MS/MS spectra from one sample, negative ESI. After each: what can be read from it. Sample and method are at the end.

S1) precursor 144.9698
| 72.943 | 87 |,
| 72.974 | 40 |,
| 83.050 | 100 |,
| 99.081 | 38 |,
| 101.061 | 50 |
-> Likely inorganic or metal-containing ion. A better scan would help confirm this. tR 133 s. Collision energy 35.

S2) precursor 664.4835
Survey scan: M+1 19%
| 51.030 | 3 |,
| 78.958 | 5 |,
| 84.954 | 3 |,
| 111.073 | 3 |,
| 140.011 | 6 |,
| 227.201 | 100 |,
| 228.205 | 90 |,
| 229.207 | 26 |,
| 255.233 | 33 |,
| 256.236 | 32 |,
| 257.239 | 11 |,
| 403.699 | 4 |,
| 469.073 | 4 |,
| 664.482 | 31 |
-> Ion formula probably C35H69NO8P-. The selected precursor is its M+2 isotope peak. tR 134 s. Collision energy 35.

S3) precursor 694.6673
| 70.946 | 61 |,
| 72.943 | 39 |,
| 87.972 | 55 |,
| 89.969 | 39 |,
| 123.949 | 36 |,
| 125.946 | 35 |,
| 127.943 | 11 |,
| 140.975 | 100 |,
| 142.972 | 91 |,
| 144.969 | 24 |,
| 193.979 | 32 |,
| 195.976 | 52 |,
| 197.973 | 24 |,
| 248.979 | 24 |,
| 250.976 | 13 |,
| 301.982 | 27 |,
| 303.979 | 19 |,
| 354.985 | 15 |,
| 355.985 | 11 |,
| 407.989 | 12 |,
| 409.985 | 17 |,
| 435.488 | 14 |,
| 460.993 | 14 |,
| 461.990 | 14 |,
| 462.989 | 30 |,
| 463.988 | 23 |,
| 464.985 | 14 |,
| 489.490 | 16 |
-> Likely inorganic or metal-containing ion. The spectrum may be mixed. tR 134 s. Collision energy 35.

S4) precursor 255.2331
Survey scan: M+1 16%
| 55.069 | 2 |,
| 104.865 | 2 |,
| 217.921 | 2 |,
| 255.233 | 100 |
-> Ion formula probably C16H31O2-. Possibly formed in the source. tR 134 s. Collision energy 35.

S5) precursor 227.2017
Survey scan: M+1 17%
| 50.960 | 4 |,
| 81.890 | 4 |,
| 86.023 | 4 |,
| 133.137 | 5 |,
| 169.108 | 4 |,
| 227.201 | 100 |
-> Ion formula probably C14H27O2-. A better scan would help confirm this. tR 135 s. Collision energy 35.

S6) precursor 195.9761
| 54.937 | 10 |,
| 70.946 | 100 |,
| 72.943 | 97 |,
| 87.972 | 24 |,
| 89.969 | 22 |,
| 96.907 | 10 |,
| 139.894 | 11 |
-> Likely inorganic or metal-containing ion. tR 135 s. Collision energy 35.

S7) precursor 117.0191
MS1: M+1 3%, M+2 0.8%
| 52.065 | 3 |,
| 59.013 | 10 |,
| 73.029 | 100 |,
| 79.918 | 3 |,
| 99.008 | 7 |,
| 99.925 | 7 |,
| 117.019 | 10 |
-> Likely Succinic acid, O=C(O)CCC(=O)O (C4H6O4, [M-H]-). tR 136 s. Collision energy 35.
Possible structures for C4H6O4 [M-H]- (probability): Succinic acid, O=C(O)CCC(=O)O (77%); none of these (23%)
Peaks: 59.013 = C2H3O2- acetate or sugar cross-ring ion; 73.029 = C3H5O2- (loss of CO2); 99.008 = C4H3O3- (loss of H2O); 117.019 = precursor

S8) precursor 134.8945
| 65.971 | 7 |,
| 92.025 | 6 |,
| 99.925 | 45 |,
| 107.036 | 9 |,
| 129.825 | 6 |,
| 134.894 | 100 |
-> Formula: undetermined. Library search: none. tR 136 s. Collision energy 35.

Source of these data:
Sample origin: Vibrio cholerae
MS platform: Thermo Fusion Orbitrap
Material: bacterial cells
Strain: N16961 background
Method: hilic neg
Sample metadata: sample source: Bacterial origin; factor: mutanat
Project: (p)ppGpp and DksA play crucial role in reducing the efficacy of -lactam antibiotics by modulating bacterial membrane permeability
